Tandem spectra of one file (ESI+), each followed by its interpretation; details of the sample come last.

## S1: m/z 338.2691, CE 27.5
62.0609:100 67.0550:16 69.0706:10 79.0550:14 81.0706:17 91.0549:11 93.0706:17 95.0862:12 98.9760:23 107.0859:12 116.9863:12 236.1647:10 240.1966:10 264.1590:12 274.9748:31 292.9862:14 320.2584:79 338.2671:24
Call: Probably NAE 18:3;O, C20H35NO3, as [M+H]+.
Peak assignments: 62.0609 C2H8NO+; 67.0550 C5H7+; 69.0706 C5H9+; 79.0550 C6H7+; 81.0706 C6H9+; 91.0549 C7H7+; 93.0706 C7H9+; 95.0862 C7H11+; 107.0859 C8H11+; 236.1647 C14H22NO2+ loss of C6H14O; 240.1966 C14H26NO2+ loss of C6H10O; 320.2584 C20H34NO2+ loss of H2O; 338.2671 C20H36NO3+ (precursor)

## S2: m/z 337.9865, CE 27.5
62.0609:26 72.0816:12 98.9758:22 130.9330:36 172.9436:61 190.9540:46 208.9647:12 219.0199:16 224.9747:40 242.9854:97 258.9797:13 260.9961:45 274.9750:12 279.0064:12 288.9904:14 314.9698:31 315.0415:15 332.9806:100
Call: Formula: undetermined. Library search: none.

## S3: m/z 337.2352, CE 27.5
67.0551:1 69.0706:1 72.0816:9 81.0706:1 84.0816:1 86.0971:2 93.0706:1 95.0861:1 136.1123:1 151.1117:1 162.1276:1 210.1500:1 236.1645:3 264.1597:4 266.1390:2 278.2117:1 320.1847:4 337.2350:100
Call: Small ions: 162.1276 C11H16N+, 136.1123 C9H14N+, 95.0861 C7H11+. Formula: undetermined. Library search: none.

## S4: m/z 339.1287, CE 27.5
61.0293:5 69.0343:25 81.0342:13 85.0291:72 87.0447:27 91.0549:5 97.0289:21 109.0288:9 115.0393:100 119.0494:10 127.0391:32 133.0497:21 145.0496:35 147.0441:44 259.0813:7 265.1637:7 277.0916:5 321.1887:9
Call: Small ions: 145.0496 C6H9O4+, 133.0497 C5H9O4+, 127.0391 C6H7O3+, 115.0393 C5H7O3+, 109.0288 C6H5O2+, 97.0289 C5H5O2+, 91.0549 C7H7+, 87.0447 C4H7O2+, 85.0291 C4H5O2+. Formula: undetermined. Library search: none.

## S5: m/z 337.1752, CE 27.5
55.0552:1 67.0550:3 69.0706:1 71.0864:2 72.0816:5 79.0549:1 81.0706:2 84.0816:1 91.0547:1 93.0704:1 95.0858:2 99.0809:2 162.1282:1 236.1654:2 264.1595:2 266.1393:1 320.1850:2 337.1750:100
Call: Small ions: 162.1282 C11H16N+, 99.0809 C6H11O+, 95.0858 C7H11+, 93.0704 C7H9+, 91.0547 C7H7+. Formula: undetermined. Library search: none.

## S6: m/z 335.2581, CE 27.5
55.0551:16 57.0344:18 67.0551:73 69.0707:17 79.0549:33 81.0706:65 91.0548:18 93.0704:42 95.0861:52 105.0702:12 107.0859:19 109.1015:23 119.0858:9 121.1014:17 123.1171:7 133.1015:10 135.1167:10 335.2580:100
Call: Tentatively the lipid MG 18:3 (C21H36O4, [M+H-H2O]+).
Peak assignments: 55.0551 C4H7+; 57.0344 C3H5O+; 67.0551 C5H7+; 69.0707 C5H9+; 79.0549 C6H7+; 81.0706 C6H9+; 91.0548 C7H7+; 93.0704 C7H9+; 95.0861 C7H11+; 105.0702 C8H9+; 107.0859 C8H11+; 109.1015 C8H13+; 119.0858 C9H11+; 121.1014 C9H13+; 123.1171 C9H15+; 133.1015 C10H13+; 135.1167 C10H15+; 335.2580 C21H35O3+ (precursor)

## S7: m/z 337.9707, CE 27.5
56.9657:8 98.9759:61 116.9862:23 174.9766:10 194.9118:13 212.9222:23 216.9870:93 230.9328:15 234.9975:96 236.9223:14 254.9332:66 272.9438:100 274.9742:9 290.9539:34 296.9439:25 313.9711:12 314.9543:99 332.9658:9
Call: Reads as inorganic or metal-containing ion.

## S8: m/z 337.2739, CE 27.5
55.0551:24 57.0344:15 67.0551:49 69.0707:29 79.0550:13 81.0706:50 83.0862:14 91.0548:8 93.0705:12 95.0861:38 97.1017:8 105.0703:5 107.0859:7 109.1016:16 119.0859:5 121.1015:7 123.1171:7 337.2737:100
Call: Probably MG 18:2, C21H38O4, as [M+H-H2O]+.
Peak assignments: 55.0551 C4H7+; 57.0344 C3H5O+; 67.0551 C5H7+; 69.0707 C5H9+; 79.0550 C6H7+; 81.0706 C6H9+; 83.0862 C6H11+; 91.0548 C7H7+; 93.0705 C7H9+; 95.0861 C7H11+; 97.1017 C7H13+; 105.0703 C8H9+; 107.0859 C8H11+; 109.1016 C8H13+; 119.0859 C9H11+; 121.1015 C9H13+; 123.1171 C9H15+; 337.2737 C21H37O3+ (precursor)

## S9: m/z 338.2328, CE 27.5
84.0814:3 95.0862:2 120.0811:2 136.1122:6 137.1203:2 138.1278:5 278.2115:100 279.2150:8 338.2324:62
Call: C19H32NO4+; most likely C19H31NO4 as [M+H]+. No structure assigned.
Candidates for C19H31NO4 [M+H]+, with the chance of each: methyl 2-amino-6-(2,6-diethoxyphenyl)-4-ethylhexanoate, CCOc1cccc(OCC)c1CCC(CC)CC(N)C(=O)OC (0.06); methyl 2-amino-6-(2,5-diethoxyphenyl)-4-ethylhexanoate, CCOc1ccc(OCC)c(CCC(CC)CC(N)C(=O)OC)c1 (0.05); methyl 2-amino-6-(2,4-diethoxyphenyl)-4-ethylhexanoate, CCOc1ccc(CCC(CC)CC(N)C(=O)OC)c(OCC)c1 (0.05); methyl 2-amino-6-(3,4-diethoxyphenyl)-4-ethylhexanoate, CCOc1ccc(CCC(CC)CC(N)C(=O)OC)cc1OCC (0.04); none of these (0.80)
Peak assignments: 136.1122 C9H14N+; 138.1278 C9H16N+; 278.2115 C17H28NO2+ loss of C2H4O2; 338.2324 C19H32NO4+ (precursor)

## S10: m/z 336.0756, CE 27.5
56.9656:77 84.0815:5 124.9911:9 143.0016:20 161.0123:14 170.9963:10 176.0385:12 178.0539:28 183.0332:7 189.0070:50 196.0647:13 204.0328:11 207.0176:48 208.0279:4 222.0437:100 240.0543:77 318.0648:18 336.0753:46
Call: Losses from the precursor: H2O to 318.0648, C5H8O4 to 204.0328. Formula: undetermined. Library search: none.

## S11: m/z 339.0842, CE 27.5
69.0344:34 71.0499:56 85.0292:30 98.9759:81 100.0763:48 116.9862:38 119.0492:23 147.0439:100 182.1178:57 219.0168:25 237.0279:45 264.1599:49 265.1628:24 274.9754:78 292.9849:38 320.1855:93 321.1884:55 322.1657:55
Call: Small ions: 100.0763 C5H10NO+. Formula: undetermined. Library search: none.

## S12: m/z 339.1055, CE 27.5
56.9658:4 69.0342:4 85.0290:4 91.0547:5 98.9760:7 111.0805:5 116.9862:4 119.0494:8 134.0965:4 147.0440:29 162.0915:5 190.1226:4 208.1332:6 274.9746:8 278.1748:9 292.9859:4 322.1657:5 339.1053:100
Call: Small ions: 134.0965 C9H12N+, 111.0805 C7H11O+, 91.0547 C7H7+, 85.0290 C4H5O2+. Formula: undetermined. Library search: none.

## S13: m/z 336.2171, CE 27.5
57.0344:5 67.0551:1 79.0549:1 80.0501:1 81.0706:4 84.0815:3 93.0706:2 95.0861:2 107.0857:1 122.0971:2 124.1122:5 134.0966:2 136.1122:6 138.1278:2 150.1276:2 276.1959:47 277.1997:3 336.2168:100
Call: C19H30NO4+; most likely C19H29NO4 as [M+H]+. No structure assigned.
Peak assignments: 57.0344 C3H5O+; 81.0706 C6H9+; 84.0815 C5H10N+; 93.0706 C7H9+; 95.0861 C7H11+; 122.0971 C8H12N+; 124.1122 C8H14N+; 134.0966 C9H12N+; 136.1122 C9H14N+; 138.1278 C9H16N+ loss of C10H14O4; 276.1959 C17H26NO2+ loss of C2H4O2; 336.2168 C19H30NO4+ (precursor)

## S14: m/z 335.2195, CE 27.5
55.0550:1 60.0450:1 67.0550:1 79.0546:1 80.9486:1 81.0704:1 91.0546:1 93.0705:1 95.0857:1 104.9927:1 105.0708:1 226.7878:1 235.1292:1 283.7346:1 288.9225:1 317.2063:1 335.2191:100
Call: Best ion formula, uncertain: C18H32NaO4+.
Peak assignments: 55.0550 C4H7+; 67.0550 C5H7+; 79.0546 C6H7+; 81.0704 C6H9+; 91.0546 C7H7+; 93.0705 C7H9+; 95.0857 C7H11+; 105.0708 C8H9+; 335.2191 C18H32NaO4+ (precursor)

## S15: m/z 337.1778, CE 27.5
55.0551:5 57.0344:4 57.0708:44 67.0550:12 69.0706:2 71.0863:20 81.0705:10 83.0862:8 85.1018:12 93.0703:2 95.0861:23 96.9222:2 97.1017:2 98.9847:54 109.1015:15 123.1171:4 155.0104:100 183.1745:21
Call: Small ions: 109.1015 C8H13+, 95.0861 C7H11+. Formula: undetermined. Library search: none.

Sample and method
Organism listed for the study: Stemona japonica
Mass spectrometer: Q Exactive
Title: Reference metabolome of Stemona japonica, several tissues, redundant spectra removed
